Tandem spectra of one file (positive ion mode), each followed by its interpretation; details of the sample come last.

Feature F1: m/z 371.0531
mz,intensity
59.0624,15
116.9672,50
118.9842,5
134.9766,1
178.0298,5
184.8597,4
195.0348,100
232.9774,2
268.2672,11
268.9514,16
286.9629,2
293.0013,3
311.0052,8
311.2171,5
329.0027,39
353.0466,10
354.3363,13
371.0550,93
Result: Reads as metal adduct ion. (p = 0.78). Retention 162 s.

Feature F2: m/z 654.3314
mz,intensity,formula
337.0213,2,
393.0836,3,
469.1113,1,
525.1801,10,C25H35O8P2+
581.2414,45,C29H43O8P2+ (loss of C4H11N)
637.3027,100,C33H51O8P2+ (loss of NH3)
654.3273,17,C33H54NO8P2+ (precursor)
Result: [M+NH4]+ of C33H50O8P2; best candidate, uncertain: CC(C)(C)c1ccc(OP2(=O)OCC3(CO2)COP(=O)(Oc2ccc(C(C)(C)C)cc2C(C)(C)C)OC3)c(C(C)(C)C)c1. (p = 0.63). Retention 170 s.
Candidates for C33H50O8P2 [M+NH4]+, with the chance of each: CC(C)(C)c1ccc(OP2(=O)OCC3(CO2)COP(=O)(Oc2ccc(C(C)(C)C)cc2C(C)(C)C)OC3)c(C(C)(C)C)c1 (0.63); not listed (0.37)

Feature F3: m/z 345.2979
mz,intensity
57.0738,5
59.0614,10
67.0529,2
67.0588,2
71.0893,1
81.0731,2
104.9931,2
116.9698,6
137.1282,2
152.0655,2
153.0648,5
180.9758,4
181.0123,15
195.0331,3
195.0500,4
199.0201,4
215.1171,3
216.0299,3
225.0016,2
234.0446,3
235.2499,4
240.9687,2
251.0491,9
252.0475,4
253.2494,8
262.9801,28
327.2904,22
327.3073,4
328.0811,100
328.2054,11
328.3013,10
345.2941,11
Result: Best ion formula, uncertain: C20H41O4+. Much of the strong signal is not assigned to this ion. Retention 179 s.

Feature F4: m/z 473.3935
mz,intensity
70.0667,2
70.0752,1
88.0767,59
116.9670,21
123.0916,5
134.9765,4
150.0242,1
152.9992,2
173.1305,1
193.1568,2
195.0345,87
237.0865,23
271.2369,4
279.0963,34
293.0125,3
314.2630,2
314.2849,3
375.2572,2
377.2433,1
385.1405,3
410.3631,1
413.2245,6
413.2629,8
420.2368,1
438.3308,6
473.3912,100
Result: By mass alone: 123.0916 C7H11N2+, 88.0767 C4H10NO+. Retention 189 s.

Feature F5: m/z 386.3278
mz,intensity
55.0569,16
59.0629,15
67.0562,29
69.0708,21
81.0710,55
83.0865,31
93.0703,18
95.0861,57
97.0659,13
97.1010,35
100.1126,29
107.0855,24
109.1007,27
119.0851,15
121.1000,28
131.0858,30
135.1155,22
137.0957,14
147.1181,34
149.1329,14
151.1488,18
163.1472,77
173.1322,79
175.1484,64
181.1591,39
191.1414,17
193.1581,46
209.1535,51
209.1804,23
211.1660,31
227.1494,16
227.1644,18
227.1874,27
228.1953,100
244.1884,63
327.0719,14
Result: By mass alone: 173.1322 C13H17+, 151.1488 C11H19+, 149.1329 C11H17+, 131.0858 C10H11+, 119.0851 C9H11+, 109.1007 C8H13+, 107.0855 C8H11+, 100.1126 C6H14N+, 97.1010 C7H13+, 97.0659 C6H9O+, 95.0861 C7H11+, 93.0703 C7H9+, 83.0865 C6H11+, 69.0708 C5H9+. Retention 202 s.

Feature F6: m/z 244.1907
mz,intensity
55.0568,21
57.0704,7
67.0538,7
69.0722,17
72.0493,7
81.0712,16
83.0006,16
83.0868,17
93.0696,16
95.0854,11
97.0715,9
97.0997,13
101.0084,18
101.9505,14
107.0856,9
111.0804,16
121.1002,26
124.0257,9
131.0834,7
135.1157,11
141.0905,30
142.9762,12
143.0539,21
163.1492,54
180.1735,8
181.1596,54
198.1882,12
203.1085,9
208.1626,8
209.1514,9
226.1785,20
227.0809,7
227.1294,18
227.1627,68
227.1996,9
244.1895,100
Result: Composition C13H26NO3+; not identified further. A better scan would help confirm this. Retention 204 s.

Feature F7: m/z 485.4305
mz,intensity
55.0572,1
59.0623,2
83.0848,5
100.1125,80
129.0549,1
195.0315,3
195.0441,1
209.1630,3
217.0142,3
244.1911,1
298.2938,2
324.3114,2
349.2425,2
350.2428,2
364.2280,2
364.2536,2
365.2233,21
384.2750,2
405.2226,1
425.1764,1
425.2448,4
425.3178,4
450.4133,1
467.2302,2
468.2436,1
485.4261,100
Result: Candidate ion formulas, none certain: C28H57N2O4+ (score 0.16, explains 34%). By mass alone: 100.1125 C6H14N+, 83.0848 C6H11+. Retention 206 s.

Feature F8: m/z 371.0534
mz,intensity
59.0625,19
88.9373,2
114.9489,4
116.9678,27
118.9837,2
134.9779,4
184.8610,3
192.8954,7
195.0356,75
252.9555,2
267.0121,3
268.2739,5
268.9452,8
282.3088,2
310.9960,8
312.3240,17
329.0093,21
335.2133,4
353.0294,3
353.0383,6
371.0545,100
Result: Reads as metal adduct ion. (p = 0.78). Retention 289 s.

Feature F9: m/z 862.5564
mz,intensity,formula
184.0724,2,
361.2707,2,
362.1339,1,
362.1769,2,
363.2893,100,C23H39O3+
385.2728,82,
585.4861,22,C38H65O4+
672.4971,1,
673.5112,3,
673.5328,1,
777.4139,1,
826.5402,3,
827.4674,1,
827.5190,12,C48H76O9P+ (loss of H2O + NH3)
844.5610,2,
844.6095,2,
845.5283,38,C48H78O10P+ (loss of NH3)
846.1113,1,
862.5562,61,C48H81NO10P+ (precursor)
Result: Best ion formula, uncertain: C48H81NO10P+. Retention 293 s.

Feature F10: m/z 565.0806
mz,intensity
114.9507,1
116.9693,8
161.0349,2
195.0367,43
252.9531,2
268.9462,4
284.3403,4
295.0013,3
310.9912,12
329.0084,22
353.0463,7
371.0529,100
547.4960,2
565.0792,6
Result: Candidate ion formulas, none certain: C16H27N2O16P2+ (score 0.25, explains 85%). Retention 298 s.

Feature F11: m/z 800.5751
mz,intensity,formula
184.0734,16,C5H15NO4P+
308.2874,1,
309.2393,1,
311.2640,1,
325.2848,1,
339.2883,2,C21H39O3+
341.3030,1,
341.3175,1,
361.2785,1,
375.2951,1,
377.3073,1,
519.4066,1,
559.4346,1,
611.5093,1,
625.5135,1,
640.3940,1,
641.5139,4,
659.5149,3,C41H72O4P+
659.5448,1,
682.4454,1,
764.5291,1,
782.5697,27,C44H81NO8P+ (loss of H2O)
783.5175,1,
797.6644,1,
800.5750,100,C44H83NO9P+ (precursor)
Result: A weak lead: PC 36:3;O, C44H82NO9P, [M+H]+. (p = 0.57). Retention 299 s.

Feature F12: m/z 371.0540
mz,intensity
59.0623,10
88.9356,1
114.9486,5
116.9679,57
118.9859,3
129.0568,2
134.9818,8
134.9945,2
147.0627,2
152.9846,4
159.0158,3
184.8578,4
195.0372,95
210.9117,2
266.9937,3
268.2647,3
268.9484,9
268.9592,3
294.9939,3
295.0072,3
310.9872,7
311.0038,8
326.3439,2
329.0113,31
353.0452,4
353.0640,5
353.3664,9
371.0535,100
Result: Reads as metal adduct ion. (p = 0.78). Retention 302 s.

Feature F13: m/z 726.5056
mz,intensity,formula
107.0869,1,
184.0732,13,C5H15NO4P+
184.0947,1,
239.2437,1,
311.2363,1,
339.2903,5,C21H39O3+
407.2530,1,
537.4871,19,C34H65O4+
543.4377,1,C35H59O4+
585.4451,1,C37H62O3P+
585.4910,10,C38H65O4+
597.4817,12,
667.4386,4,
667.4644,2,
709.5177,4,
724.2016,1,
726.5075,100,C40H73NO8P+ (precursor)
Result: Best ion formula, uncertain: C40H73NO8P+. A better scan would help confirm this. (p = 0.81). Retention 318 s.

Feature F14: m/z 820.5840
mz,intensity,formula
184.0734,20,C5H15NO4P+
631.5638,10,C41H75O4+
733.5529,1,
762.5859,1,
803.5800,1,
820.5834,100,C47H83NO8P+ (precursor)
Result: Best ion formula, uncertain: C47H83NO8P+. Class: Glycerophospholipids. (p = 0.81). Retention 391 s.

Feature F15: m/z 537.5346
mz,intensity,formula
281.2957,48,C18H37N2+
282.2798,94,C18H36NO+
299.3067,44,C18H39N2O+
519.5259,3,
535.8185,2,
537.5344,100,C34H69N2O2+ (precursor)
Result: Likely N-[2-(hexadecanoylamino)ethyl]hexadecanamide, CCCCCCCCCCCCCCCC(=O)NCCNC(=O)CCCCCCCCCCCCCCC or a close isomer (C34H68N2O2, [M+H]+). Class: Fatty Acyls. (p = 0.73). Retention 427 s.
Candidates for C34H68N2O2 [M+H]+, with the chance of each: N-[2-(hexadecanoylamino)ethyl]hexadecanamide, CCCCCCCCCCCCCCCC(=O)NCCNC(=O)CCCCCCCCCCCCCCC (0.73); 2-hexyl-N-[2-(2-hexyldecanoylamino)ethyl]decanamide, CCCCCCCCC(CCCCCC)C(=O)NCCNC(=O)C(CCCCCC)CCCCCCCC (0.04); not listed (0.23)

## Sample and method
Organism: Homo sapiens
Sample: strain: Huh-7; method: positive mode QTOF; material: cultured liver cells
Project: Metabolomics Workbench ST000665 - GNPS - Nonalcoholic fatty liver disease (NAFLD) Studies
Keywords: Metabolomics Workbench, ST000665, MS analysis
